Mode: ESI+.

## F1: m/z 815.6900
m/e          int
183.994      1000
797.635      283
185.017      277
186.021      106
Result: Tentative composition C47H94N2O6P+. The selected precursor is its M+2 isotope peak. Eluted at 1408 s.

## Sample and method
Species: Homo sapiens
Instrument: LTQ Velos ETD
Run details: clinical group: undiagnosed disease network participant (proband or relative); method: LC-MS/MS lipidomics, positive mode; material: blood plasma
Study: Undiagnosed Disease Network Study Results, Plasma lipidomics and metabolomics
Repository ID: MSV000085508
